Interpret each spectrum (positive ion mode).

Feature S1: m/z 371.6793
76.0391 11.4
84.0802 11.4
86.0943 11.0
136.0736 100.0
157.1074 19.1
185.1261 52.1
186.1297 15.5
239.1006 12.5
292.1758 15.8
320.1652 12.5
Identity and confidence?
Fragments with one fitting formula: 84.0802 C5H10N+, 76.0391 C2H6NO2+. RT = 2.1 min

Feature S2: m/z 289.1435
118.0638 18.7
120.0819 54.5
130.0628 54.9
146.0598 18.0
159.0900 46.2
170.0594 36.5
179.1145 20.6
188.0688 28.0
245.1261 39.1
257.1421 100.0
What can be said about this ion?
No confident match or formula. RT = 2.1 min

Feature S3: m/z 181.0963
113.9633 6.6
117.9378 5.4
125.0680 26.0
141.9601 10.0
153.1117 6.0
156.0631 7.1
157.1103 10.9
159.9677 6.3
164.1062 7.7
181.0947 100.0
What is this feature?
Ion formula C9H13N2O2+; adduct and structure open. This scan alone may not settle the call. RT = 2.0 min

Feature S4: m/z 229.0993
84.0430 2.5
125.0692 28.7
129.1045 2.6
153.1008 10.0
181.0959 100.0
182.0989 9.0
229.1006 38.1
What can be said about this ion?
Tentatively cyclo(methionylpropyl), CSCCC1NC(=O)C2CCCN2C1=O or a related isomer (C10H16N2O2S, [M+H]+). (p = 0.60). RT = 1.9 min.
Fragment ions: m/z 125.0692 C6H9N2O+ (loss of C4H8OS); m/z 153.1008 C8H13N2O+ (loss of C2H4OS); m/z 181.0959 C9H13N2O2+ (loss of CH4S); m/z 229.1006 C10H17N2O2S+ (precursor)
Structure candidates for C10H16N2O2S [M+H]+, most likely first: cyclo(methionylpropyl), CSCCC1NC(=O)C2CCCN2C1=O, p=60%; other, p=40%

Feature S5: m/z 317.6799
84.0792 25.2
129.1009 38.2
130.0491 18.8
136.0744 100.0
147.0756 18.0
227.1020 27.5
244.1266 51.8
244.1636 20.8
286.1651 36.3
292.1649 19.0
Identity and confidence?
Fragments with one fitting formula: 84.0792 C5H10N+. RT = 2.0 min

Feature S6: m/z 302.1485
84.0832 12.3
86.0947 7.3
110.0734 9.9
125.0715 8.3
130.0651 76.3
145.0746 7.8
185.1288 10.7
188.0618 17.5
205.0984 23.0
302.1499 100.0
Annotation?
C16H20N3O3+; most likely C16H19N3O3 as [M+H]+. No structure assigned. This scan alone may not settle the call. (p = 0.73). RT = 2.0 min.
Fragment ions: m/z 86.0947 C5H12N+; m/z 125.0715 C6H9N2O+ (loss of C10H11NO2); m/z 130.0651 C9H8N+ (loss of C7H12N2O3); m/z 145.0746 C9H9N2+ (loss of C7H11NO3); m/z 205.0984 C11H13N2O2+ (loss of C5H7NO); m/z 302.1499 C16H20N3O3+ (precursor)
Structure candidates for C16H19N3O3 [M+H]+, most likely first: prolyltryptophan, O=C(O)C(Cc1c[nH]c2ccccc12)NC(=O)C1CCCN1, p=17%; other, p=83%

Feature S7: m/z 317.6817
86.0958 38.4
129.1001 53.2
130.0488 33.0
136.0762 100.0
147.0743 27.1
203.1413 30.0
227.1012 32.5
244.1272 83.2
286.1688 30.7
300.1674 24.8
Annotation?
Fragments with one fitting formula: 86.0958 C5H12N+. RT = 1.7 min

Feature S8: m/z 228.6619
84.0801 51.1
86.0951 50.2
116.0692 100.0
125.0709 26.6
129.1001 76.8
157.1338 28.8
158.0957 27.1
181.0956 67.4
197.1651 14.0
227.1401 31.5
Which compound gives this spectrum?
Not annotated. RT = 1.9 min

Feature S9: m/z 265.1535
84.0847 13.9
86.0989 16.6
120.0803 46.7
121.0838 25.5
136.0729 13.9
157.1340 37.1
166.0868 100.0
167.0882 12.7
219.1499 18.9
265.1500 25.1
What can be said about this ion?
Tentative composition C14H21N2O3+. (p = 0.54). RT = 1.9 min.
Fragment ions: m/z 120.0803 C8H10N+ (loss of C6H11NO3); m/z 157.1340 C8H17N2O+ (loss of C6H4O2); m/z 166.0868 C9H12NO2+ (loss of C5H9NO); m/z 219.1499 C13H19N2O+ (loss of CH2O2)
Structure candidates for C14H20N2O3 [M+H]+, most likely first: 2-(5-aminopentanoylamino)-3-phenylpropanoic acid, NCCCCC(=O)NC(Cc1ccccc1)C(=O)O, p=18%; Valylphenylalanine, CC(C)C(N)C(=O)NC(Cc1ccccc1)C(=O)O, p=8%; other, p=74%

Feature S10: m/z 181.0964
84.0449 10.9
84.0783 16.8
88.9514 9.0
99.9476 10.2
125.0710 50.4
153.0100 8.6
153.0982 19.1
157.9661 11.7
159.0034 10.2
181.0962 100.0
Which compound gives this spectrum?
Ion formula C9H13N2O2+; adduct and structure open. This scan alone may not settle the call. RT = 2.0 min

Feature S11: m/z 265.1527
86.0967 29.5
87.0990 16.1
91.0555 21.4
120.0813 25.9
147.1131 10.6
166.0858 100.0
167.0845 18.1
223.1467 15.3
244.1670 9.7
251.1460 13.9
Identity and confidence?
C14H21N2O3+; most likely C14H20N2O3 as [M+H]+. No structure assigned. This scan alone may not settle the call. (p = 0.75). RT = 1.9 min.
Fragment ions: m/z 86.0967 C5H12N+ (loss of C9H9NO3); m/z 91.0555 C7H7+ (loss of C7H14N2O3); m/z 120.0813 C8H10N+ (loss of C6H11NO3); m/z 147.1131 C6H15N2O2+ (loss of C8H6O); m/z 166.0858 C9H12NO2+ (loss of C5H9NO); m/z 167.0845 C13H11+ (loss of CH10N2O3)

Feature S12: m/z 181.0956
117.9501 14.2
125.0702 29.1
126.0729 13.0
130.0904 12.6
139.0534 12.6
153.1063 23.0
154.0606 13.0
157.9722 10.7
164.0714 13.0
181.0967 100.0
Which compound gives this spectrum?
Tentative composition C9H13N2O2+. This scan alone may not settle the call. RT = 2.0 min

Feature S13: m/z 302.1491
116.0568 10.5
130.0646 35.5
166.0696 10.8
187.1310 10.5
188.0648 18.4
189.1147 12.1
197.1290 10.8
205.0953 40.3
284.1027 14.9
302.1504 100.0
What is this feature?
C16H20N3O3+; most likely C16H19N3O3 as [M+H]+. No structure assigned. This scan alone may not settle the call. (p = 0.72). RT = 2.0 min.
Fragment ions: m/z 130.0646 C9H8N+ (loss of C7H12N2O3); m/z 197.1290 C10H17N2O2+ (loss of C6H3NO); m/z 205.0953 C11H13N2O2+ (loss of C5H7NO); m/z 302.1504 C16H20N3O3+ (precursor)
Structure candidates for C16H19N3O3 [M+H]+, most likely first: prolyltryptophan, O=C(O)C(Cc1c[nH]c2ccccc12)NC(=O)C1CCCN1, p=17%; other, p=83%

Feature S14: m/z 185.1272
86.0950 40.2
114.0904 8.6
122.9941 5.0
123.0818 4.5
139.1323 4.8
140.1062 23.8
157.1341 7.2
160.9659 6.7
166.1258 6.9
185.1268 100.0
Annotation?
Tentative composition C9H17N2O2+. (p = 0.60). RT = 1.8 min.
Fragment ions: m/z 86.0950 C5H12N+ (loss of C4H5NO2); m/z 114.0904 C6H12NO+ (loss of C3H5NO); m/z 123.0818 C8H11O+ (loss of CH6N2O); m/z 140.1062 C8H14NO+ (loss of CH3NO); m/z 157.1341 C8H17N2O+ (loss of CO); m/z 185.1268 C9H17N2O2+ (precursor)

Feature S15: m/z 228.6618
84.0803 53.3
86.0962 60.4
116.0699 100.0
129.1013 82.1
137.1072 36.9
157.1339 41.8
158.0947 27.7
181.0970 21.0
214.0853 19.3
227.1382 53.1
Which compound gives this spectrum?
Unknown. RT = 1.8 min

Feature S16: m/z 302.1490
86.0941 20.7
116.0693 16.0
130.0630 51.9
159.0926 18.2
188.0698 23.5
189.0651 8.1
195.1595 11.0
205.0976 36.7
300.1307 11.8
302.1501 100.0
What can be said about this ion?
Tentative composition C16H20N3O3+. (p = 0.63). RT = 2.0 min.
Fragment ions: m/z 116.0693 C5H10NO2+ (loss of C11H10N2O); m/z 159.0926 C10H11N2+ (loss of C6H9NO3); m/z 188.0698 C11H10NO2+ (loss of C5H10N2O); m/z 189.0651 C10H9N2O2+ (loss of C6H11NO); m/z 205.0976 C11H13N2O2+ (loss of C5H7NO); m/z 302.1501 C16H20N3O3+ (precursor)
Structure candidates, most likely first: prolyltryptophan, O=C(O)C(Cc1c[nH]c2ccccc12)NC(=O)C1CCCN1 as [M+H]+, p=18%; CC(O)CC(N)C(=O)NC(Cc1c[nH]c2ccccc12)C(=O)O as [M+H-H2O]+ (in silico), p=5%; other, p=77%

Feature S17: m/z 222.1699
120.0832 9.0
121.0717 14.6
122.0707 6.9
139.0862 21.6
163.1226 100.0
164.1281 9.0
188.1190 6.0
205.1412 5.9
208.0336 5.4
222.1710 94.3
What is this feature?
C11H20N5+; most likely C11H19N5 as [M+H]+. No structure assigned. This scan alone may not settle the call. (p = 0.93). RT = 1.9 min.
Fragment ions: m/z 122.0707 C6H8N3+ (loss of C5H12N2); m/z 163.1226 C10H15N2+ (loss of CH5N3); m/z 222.1710 C11H20N5+ (precursor)

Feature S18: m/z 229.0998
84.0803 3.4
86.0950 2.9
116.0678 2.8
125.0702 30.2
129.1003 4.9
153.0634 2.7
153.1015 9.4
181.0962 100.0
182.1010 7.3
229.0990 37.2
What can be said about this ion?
Tentatively cyclo(methionylpropyl), CSCCC1NC(=O)C2CCCN2C1=O or a related isomer (C10H16N2O2S, [M+H]+). (p = 0.59). RT = 1.9 min.
Fragment ions: m/z 125.0702 C6H9N2O+ (loss of C4H8OS); m/z 129.1003 C6H13N2O+ (loss of C4H4OS); m/z 153.1015 C8H13N2O+ (loss of C2H4OS); m/z 181.0962 C9H13N2O2+ (loss of CH4S); m/z 229.0990 C10H17N2O2S+ (precursor)
Structure candidates for C10H16N2O2S [M+H]+, most likely first: cyclo(methionylpropyl), CSCCC1NC(=O)C2CCCN2C1=O, p=59%; other, p=41%

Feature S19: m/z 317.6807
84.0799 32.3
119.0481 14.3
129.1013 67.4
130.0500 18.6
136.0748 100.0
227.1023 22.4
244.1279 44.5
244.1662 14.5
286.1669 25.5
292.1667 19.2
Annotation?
Fragments with one fitting formula: 84.0799 C5H10N+. RT = 1.9 min

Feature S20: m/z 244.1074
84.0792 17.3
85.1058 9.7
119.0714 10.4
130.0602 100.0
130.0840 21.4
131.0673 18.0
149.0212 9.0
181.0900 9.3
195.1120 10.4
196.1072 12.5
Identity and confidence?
Tentative composition C13H14N3O2+. This scan alone may not settle the call. (p = 0.64). RT = 1.8 min.
Fragment ions: m/z 84.0792 C5H10N+ (loss of C8H4N2O2); m/z 130.0602 C4H8N3O2+ (loss of C9H6)

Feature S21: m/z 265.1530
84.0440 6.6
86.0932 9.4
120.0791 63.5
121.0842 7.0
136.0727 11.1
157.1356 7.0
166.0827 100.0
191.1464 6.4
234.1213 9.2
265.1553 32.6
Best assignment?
Ion formula C14H21N2O3+; adduct and structure open. This scan alone may not settle the call. Much of the strong signal is not assigned to this ion. RT = 1.9 min

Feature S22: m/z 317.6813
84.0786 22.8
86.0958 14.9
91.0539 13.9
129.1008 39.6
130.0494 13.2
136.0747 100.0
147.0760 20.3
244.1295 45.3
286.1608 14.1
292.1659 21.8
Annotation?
Fragments with one fitting formula: 86.0958 C5H12N+. RT = 1.8 min

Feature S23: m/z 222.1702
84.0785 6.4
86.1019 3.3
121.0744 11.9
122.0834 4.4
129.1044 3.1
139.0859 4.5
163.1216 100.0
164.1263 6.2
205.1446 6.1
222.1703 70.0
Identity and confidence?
C11H20N5+; most likely C11H19N5 as [M+H]+. No structure assigned. This scan alone may not settle the call. (p = 0.89). RT = 1.9 min.
Fragment ions: m/z 121.0744 C7H9N2+ (loss of C4H11N3); m/z 163.1216 C10H15N2+ (loss of CH5N3); m/z 205.1446 C11H17N4+ (loss of NH3); m/z 222.1703 C11H20N5+ (precursor)

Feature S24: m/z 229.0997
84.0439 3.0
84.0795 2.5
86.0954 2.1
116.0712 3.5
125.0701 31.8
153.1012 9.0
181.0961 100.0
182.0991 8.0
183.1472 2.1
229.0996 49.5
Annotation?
Tentatively cyclo(methionylpropyl), CSCCC1NC(=O)C2CCCN2C1=O or a related isomer (C10H16N2O2S, [M+H]+). (p = 0.60). RT = 1.9 min.
Fragment ions: m/z 125.0701 C6H9N2O+ (loss of C4H8OS); m/z 153.1012 C8H13N2O+ (loss of C2H4OS); m/z 181.0961 C9H13N2O2+ (loss of CH4S); m/z 229.0996 C10H17N2O2S+ (precursor)
Structure candidates for C10H16N2O2S [M+H]+, most likely first: cyclo(methionylpropyl), CSCCC1NC(=O)C2CCCN2C1=O, p=60%; other, p=40%

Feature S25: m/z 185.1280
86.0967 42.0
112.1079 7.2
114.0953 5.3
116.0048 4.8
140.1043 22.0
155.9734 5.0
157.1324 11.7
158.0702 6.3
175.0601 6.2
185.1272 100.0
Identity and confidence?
Ion formula C9H17N2O2+; adduct and structure open. RT = 1.8 min

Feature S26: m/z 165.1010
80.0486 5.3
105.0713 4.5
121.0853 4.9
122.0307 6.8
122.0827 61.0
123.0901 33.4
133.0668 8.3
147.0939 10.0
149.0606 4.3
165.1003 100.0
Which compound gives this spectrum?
C9H13N2O+; most likely C9H12N2O as [M+H]+. No structure assigned. Class: Diazines. This scan alone may not settle the call. (p = 0.92). RT = 2.0 min.
Fragment ions: m/z 80.0486 C5H6N+ (loss of C4H7NO); m/z 105.0713 C8H9+ (loss of CH4N2O); m/z 123.0901 C7H11N2+ (loss of C2H2O); m/z 165.1003 C9H13N2O+ (precursor)

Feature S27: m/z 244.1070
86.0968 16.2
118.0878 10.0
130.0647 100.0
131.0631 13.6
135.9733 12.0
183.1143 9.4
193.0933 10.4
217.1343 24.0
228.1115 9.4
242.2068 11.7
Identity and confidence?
Tentative composition C13H14N3O2+. This scan alone may not settle the call. (p = 0.69). RT = 1.8 min.
Fragment ions: m/z 130.0647 C9H8N+ (loss of C4H6N2O2)

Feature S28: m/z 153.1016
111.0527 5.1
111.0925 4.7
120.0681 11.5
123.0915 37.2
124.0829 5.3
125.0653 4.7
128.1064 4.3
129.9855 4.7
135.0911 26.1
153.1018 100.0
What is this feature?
C8H13N2O+; most likely C8H12N2O as [M+H]+. No structure assigned. (p = 0.82). RT = 1.8 min.
Fragment ions: m/z 111.0925 C6H11N2+ (loss of C2H2O); m/z 123.0915 C7H11N2+ (loss of CH2O); m/z 135.0911 C8H11N2+ (loss of H2O); m/z 153.1018 C8H13N2O+ (precursor)

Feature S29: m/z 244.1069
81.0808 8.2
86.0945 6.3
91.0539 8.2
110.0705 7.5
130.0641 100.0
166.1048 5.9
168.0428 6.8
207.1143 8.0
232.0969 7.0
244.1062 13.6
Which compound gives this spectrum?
Tentative composition C13H14N3O2+. This scan alone may not settle the call. (p = 0.69). RT = 1.8 min.
Fragment ions: m/z 91.0539 C7H7+ (loss of C6H7N3O2); m/z 110.0705 C5H8N3+ (loss of C8H6O2); m/z 130.0641 C9H8N+ (loss of C4H6N2O2); m/z 168.0428 C11H6NO+ (loss of C2H8N2O); m/z 244.1062 C13H14N3O2+ (precursor)

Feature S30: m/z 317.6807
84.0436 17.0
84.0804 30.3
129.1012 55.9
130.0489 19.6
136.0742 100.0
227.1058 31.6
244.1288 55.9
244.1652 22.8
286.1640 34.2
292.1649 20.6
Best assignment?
Fragments with one fitting formula: 84.0804 C5H10N+. RT = 1.9 min

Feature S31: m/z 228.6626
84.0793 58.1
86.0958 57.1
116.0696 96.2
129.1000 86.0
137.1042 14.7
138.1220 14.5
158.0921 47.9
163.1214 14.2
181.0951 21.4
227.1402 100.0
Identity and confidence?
Unknown. RT = 1.8 min

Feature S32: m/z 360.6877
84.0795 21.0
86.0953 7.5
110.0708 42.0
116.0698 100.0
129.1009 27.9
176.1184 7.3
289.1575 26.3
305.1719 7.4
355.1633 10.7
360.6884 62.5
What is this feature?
Fragments with one fitting formula: 116.0698 C5H10NO2+, 86.0953 C5H12N+, 84.0795 C5H10N+. RT = 1.7 min

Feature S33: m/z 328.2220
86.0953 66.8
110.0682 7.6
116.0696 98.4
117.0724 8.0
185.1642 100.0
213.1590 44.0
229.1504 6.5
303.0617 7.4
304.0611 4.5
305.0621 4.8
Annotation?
Tentatively Ile-Val-Pro, CCC(C)C(N)C(=O)NC(C(=O)N1CCCC1C(=O)O)C(C)C or a related isomer (C16H29N3O4, [M+H]+). (p = 0.52). RT = 2.1 min.
Fragment ions: m/z 86.0953 C5H12N+; m/z 116.0696 C5H10NO2+; m/z 185.1642 C10H21N2O+ (loss of C6H9NO3); m/z 213.1590 C11H21N2O2+ (loss of C5H9NO2)
Structure candidates for C16H29N3O4 [M+H]+, most likely first: Val-Leu-Pro, CC(C)CC(NC(=O)C(N)C(C)C)C(=O)N1CCCC1C(=O)O, p=29%; Val-Ile-Pro, CCC(C)C(NC(=O)C(N)C(C)C)C(=O)N1CCCC1C(=O)O, p=14%; Ile-Val-Pro, CCC(C)C(N)C(=O)NC(C(=O)N1CCCC1C(=O)O)C(C)C, p=6%; Leu-Val-Pro, CC(C)CC(N)C(=O)NC(C(=O)N1CCCC1C(=O)O)C(C)C, p=5%; other, p=46%

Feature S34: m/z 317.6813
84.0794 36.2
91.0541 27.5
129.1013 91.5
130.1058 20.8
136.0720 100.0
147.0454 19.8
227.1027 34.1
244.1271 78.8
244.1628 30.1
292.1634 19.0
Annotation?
Fragments with one fitting formula: 84.0794 C5H10N+. RT = 1.8 min

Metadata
Study organism: Escherichia coli
Mass spectrometer: maXis 4G
Material: culture supernatant
Medium: tryptic soy broth
Extract: solid-phase extraction, methanol eluate
Data set: AMG Bloom Attack
Keywords: bacteria, cultures, bloom
